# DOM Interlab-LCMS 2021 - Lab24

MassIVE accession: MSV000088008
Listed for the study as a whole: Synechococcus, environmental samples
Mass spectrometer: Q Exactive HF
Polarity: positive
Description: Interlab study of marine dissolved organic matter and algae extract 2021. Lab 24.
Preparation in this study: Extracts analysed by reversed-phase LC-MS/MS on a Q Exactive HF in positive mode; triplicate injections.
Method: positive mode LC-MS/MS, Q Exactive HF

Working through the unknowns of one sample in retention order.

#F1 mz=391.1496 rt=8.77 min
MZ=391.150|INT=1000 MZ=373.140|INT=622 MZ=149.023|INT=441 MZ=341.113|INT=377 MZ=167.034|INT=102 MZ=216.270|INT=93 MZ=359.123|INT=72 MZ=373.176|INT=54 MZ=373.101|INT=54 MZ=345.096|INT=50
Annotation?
Losses from the precursor: H2O to 373.140, CH4O to 359.123. Formula candidates: C19H23N2O7+ (score 0.92, explains 58%). Top candidate: [M+H]+ of C19H22N2O7. If C19H23N2O7+: assigned ions: 373.140 C19H21N2O6+, 149.023 C8H5O3+. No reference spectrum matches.

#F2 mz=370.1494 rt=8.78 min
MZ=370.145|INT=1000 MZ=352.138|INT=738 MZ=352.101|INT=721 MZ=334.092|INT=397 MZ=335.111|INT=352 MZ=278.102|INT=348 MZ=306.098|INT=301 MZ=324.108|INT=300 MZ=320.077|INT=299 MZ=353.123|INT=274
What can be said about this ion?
Losses from the precursor: NH3 to 353.123, H2O to 352.138, C2H6O to 324.108. No confident formula. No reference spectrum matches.

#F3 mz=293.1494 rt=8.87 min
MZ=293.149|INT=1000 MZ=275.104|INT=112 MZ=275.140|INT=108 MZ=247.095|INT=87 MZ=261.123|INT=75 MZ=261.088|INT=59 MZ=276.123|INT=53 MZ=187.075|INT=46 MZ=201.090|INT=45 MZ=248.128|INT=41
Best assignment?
Losses from the precursor: NH3 to 276.123, H2O to 275.140, CH4O to 261.123, CH3NO to 248.128. Fragments: 275.140 C15H19N2O3+, 261.123 C14H17N2O3+. Composition C15H21N2O4+; not identified further.

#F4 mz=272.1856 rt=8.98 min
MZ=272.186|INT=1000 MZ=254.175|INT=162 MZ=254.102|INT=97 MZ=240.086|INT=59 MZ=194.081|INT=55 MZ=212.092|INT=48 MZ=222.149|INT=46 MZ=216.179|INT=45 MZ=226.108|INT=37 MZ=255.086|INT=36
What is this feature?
Losses from the precursor: H2O to 254.175. Tentative composition C14H26NO4+. The call may need more than this one scan.

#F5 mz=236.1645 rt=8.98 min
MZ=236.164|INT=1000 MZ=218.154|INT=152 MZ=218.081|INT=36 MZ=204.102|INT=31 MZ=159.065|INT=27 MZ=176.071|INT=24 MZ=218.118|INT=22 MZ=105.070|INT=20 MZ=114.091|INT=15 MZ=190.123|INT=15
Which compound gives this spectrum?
Losses from the precursor: H2O to 218.154. Tentative composition C14H22NO2+. The call may need more than this one scan.

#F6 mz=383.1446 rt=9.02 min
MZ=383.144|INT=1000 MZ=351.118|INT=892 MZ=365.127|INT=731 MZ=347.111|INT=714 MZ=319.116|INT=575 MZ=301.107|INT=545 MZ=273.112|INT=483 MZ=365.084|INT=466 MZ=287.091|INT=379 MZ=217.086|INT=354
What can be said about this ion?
Losses from the precursor: CH4O to 351.118. No confident formula. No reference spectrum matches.

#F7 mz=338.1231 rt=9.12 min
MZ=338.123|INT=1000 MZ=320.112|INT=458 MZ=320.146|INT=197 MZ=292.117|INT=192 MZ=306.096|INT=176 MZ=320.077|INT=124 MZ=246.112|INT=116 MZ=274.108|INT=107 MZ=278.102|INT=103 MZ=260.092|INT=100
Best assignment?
Losses from the precursor: H2O to 320.112, C2H4O2 to 278.102, CH2O2 + H2O to 274.108. Tentative composition C16H20NO7+. The call may need more than this one scan.

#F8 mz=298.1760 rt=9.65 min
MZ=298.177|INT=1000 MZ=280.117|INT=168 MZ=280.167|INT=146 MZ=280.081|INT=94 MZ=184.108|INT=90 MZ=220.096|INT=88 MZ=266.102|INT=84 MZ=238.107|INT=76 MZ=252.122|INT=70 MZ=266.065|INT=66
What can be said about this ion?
Losses from the precursor: H2O to 280.167. No confident formula. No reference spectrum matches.

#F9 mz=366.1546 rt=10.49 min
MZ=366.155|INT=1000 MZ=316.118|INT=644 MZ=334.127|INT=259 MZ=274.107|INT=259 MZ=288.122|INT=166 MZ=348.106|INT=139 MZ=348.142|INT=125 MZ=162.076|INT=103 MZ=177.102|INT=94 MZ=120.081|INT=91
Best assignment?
Fragments: 316.118 C17H18NO5+, 288.122 C16H18NO4+, 274.107 C15H16NO4+. C18H24NO7+; most likely C18H23NO7 as [M+H]+. No structure assigned.

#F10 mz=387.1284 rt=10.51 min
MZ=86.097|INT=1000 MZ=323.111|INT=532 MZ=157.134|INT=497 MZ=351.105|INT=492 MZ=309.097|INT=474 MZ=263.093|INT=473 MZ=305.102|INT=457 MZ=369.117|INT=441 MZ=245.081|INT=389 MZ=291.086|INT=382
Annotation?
Losses from the precursor: H2O to 369.117. By mass alone: 157.134 C8H17N2O+, 86.097 C5H12N+. Often a marker: 86.097 (leucine or isoleucine immonium); isomers are possible. No confident formula. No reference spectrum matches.

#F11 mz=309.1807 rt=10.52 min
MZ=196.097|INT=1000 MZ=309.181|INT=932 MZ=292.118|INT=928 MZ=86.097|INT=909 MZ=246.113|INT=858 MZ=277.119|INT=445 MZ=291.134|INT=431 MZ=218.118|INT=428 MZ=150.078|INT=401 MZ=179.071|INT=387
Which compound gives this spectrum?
Losses from the precursor: C3H9NO2 to 218.118. Tentative composition C16H25N2O4+. The call may need more than this one scan.

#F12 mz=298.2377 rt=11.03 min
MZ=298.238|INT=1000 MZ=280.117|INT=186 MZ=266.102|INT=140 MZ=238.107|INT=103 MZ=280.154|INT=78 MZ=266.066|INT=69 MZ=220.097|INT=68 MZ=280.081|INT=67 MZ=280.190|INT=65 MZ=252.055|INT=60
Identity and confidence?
No confident formula. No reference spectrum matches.

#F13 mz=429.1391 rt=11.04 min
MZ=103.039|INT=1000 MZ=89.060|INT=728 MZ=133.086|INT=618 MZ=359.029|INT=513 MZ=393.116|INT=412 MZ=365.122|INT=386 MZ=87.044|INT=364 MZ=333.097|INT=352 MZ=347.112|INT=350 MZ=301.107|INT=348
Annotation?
By mass alone: 133.086 C6H13O3+, 103.039 C4H7O3+, 89.060 C4H9O2+, 87.044 C4H7O2+. Often a marker: 133.086 (polyethylene glycol unit), 89.060 (polyethylene glycol unit); isomers are possible. No confident formula. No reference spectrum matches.

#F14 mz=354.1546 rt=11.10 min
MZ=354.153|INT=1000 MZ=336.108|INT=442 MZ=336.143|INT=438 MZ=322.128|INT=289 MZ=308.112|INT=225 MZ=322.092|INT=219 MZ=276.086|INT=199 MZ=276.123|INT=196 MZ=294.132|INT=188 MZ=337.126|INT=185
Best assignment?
Losses from the precursor: CH4O to 322.128, C2H6O to 308.112. No confident formula. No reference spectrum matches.

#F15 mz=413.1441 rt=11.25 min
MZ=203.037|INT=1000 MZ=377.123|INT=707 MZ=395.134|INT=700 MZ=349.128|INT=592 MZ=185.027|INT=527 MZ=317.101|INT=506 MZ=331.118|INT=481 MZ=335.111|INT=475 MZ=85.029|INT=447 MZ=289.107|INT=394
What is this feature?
Losses from the precursor: H2O to 395.134, 2 H2O to 377.123, CH2O2 + H2O to 349.128. Fragment formulas: 395.134 C19H23O9+, 377.123 C19H21O8+, 349.128 C18H21O7+, 317.101 C17H17O6+. C19H25O10+; most likely C19H24O10 as [M+H]+. No structure assigned.
